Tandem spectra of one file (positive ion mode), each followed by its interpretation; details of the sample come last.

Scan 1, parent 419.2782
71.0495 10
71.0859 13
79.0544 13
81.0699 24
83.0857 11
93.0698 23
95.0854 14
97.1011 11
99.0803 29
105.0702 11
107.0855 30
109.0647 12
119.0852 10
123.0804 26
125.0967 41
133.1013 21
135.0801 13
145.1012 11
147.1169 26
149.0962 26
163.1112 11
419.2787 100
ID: Ion formula probably C25H39O5+. tR 5.9 min.
Peak formulas, by exact mass: 71.0495: C4H7O+; 71.0859: C5H11+; 79.0544: C6H7+; 81.0699: C6H9+; 83.0857: C6H11+; 93.0698: C7H9+; 95.0854: C7H11+; 97.1011: C7H13+; 99.0803: C6H11O+; 105.0702: C8H9+; 107.0855: C8H11+; 109.0647: C7H9O+; 119.0852: C9H11+; 133.1013: C10H13+; 145.1012: C11H13+; 147.1169: C11H15+; 149.0962: C10H13O+; 163.1112: C11H15O+; 419.2787: C25H39O5+ precursor

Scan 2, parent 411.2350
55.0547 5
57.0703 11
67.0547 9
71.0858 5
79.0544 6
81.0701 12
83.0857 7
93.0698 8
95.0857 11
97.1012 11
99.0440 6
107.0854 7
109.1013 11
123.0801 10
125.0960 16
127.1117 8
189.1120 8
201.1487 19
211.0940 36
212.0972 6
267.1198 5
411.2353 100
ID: Ion formula probably C20H36NaO7+. tR 5.8 min.
Peak formulas, by exact mass: 55.0547: C4H7+; 57.0703: C4H9+; 67.0547: C5H7+; 71.0858: C5H11+; 79.0544: C6H7+; 81.0701: C6H9+; 83.0857: C6H11+; 93.0698: C7H9+; 95.0857: C7H11+; 97.1012: C7H13+; 99.0440: C5H7O2+; 107.0854: C8H11+; 109.1013: C8H13+; 127.1117: C8H15O+; 189.1120: C9H17O4+; 201.1487: C11H21O3+; 211.0940: C9H16NaO4+; 267.1198: C12H20NaO5+; 411.2353: C20H36NaO7+ precursor

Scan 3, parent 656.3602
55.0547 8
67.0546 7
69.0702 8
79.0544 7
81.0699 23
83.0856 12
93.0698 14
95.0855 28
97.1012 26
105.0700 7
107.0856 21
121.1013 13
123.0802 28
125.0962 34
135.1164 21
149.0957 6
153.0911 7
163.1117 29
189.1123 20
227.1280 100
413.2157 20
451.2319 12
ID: Fragments with one fitting formula: 163.1117 C11H15O+, 153.0911 C9H13O2+, 149.0957 C10H13O+, 135.1164 C10H15+, 107.0856 C8H11+, 105.0700 C8H9+, 97.1012 C7H13+, 95.0855 C7H11+, 93.0698 C7H9+, 83.0856 C6H11+, 81.0699 C6H9+, 79.0544 C6H7+, 69.0702 C5H9+, 67.0546 C5H7+, 55.0547 C4H7+. Formula candidates: C31H55NNaO12+, score 0.10. tR 5.9 min.

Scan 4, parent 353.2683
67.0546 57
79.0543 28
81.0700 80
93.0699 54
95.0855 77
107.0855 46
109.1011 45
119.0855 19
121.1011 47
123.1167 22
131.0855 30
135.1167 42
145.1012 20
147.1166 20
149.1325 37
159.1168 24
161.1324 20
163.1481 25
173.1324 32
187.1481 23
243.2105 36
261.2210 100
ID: Tentatively the lipid MG 18:3 (C21H36O4, [M+H]+). tR 5.9 min.
Peak formulas, by exact mass: 67.0546: C5H7+; 79.0543: C6H7+; 81.0700: C6H9+; 93.0699: C7H9+; 95.0855: C7H11+; 107.0855: C8H11+; 109.1011: C8H13+; 119.0855: C9H11+; 123.1167: C9H15+; 131.0855: C10H11+; 135.1167: C10H15+; 145.1012: C11H13+; 147.1166: C11H15+; 149.1325: C11H17+; 159.1168: C12H15+; 161.1324: C12H17+; 163.1481: C12H19+; 173.1324: C13H17+; 187.1481: C14H19+; 243.2105: C18H27+; 261.2210: C18H29O+

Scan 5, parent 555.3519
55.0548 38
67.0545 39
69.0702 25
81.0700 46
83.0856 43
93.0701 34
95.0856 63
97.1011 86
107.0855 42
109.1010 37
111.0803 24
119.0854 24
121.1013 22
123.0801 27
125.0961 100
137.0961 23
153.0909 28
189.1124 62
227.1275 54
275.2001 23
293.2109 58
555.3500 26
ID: Ion formula probably C30H51O9+. tR 5.9 min.
Peak formulas, by exact mass: 55.0548: C4H7+; 67.0545: C5H7+; 69.0702: C5H9+; 81.0700: C6H9+; 83.0856: C6H11+; 93.0701: C7H9+; 95.0856: C7H11+; 97.1011: C7H13+; 107.0855: C8H11+; 109.1010: C8H13+; 111.0803: C7H11O+; 119.0854: C9H11+; 137.0961: C9H13O+; 153.0909: C9H13O2+; 189.1124: C9H17O4+; 227.1275: C12H19O4+; 275.2001: C18H27O2+; 293.2109: C18H29O3+; 555.3500: C30H51O9+ precursor

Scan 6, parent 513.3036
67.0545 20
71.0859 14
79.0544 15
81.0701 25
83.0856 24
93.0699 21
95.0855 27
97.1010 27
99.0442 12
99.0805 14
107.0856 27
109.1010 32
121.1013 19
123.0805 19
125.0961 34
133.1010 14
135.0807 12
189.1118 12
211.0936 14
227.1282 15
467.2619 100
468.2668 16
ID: Ion formula probably C25H46NaO9+. tR 5.9 min.
Peak formulas, by exact mass: 67.0545: C5H7+; 71.0859: C5H11+; 79.0544: C6H7+; 81.0701: C6H9+; 83.0856: C6H11+; 93.0699: C7H9+; 95.0855: C7H11+; 97.1010: C7H13+; 99.0442: C5H7O2+; 99.0805: C6H11O+; 107.0856: C8H11+; 109.1010: C8H13+; 133.1010: C10H13+; 189.1118: C9H17O4+; 211.0936: C9H16NaO4+; 227.1282: C12H19O4+; 467.2619: C23H40NaO8+

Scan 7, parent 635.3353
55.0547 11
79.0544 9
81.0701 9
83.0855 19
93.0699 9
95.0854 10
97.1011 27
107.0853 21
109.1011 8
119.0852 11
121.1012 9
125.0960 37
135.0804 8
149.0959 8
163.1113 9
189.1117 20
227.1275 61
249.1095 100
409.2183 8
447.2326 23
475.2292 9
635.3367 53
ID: Fragments with one fitting formula: 163.1113 C11H15O+, 149.0959 C10H13O+, 119.0852 C9H11+, 109.1011 C8H13+, 107.0853 C8H11+, 97.1011 C7H13+, 95.0854 C7H11+, 93.0699 C7H9+, 83.0855 C6H11+, 81.0701 C6H9+, 79.0544 C6H7+, 55.0547 C4H7+. tR 5.9 min.

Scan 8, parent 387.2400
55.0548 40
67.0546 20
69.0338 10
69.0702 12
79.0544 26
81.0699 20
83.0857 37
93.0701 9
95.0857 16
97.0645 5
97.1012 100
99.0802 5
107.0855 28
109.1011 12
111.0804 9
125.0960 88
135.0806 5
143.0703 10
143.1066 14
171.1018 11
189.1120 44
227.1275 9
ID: Fragments with one fitting formula: 171.1018 C9H15O3+, 143.1066 C8H15O2+, 143.0703 C7H11O3+, 111.0804 C7H11O+, 109.1011 C8H13+, 107.0855 C8H11+, 99.0802 C6H11O+, 97.1012 C7H13+, 95.0857 C7H11+, 93.0701 C7H9+, 83.0857 C6H11+, 81.0699 C6H9+, 79.0544 C6H7+, 69.0702 C5H9+, 69.0338 C4H5O+, 67.0546 C5H7+, 55.0548 C4H7+. Formula candidates: C19H36N2O4P+, score 0.22. tR 5.9 min.

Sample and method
Source: Homo sapiens
MS platform: Q Exactive
Sample metadata: method: C18 reverse phase, positive mode, Q Exactive; extract: ethanol-water (9:1); treatment: sleep restriction/sleep loss; time: visit 1; material: stool
Dataset: ONR Primary - Stool
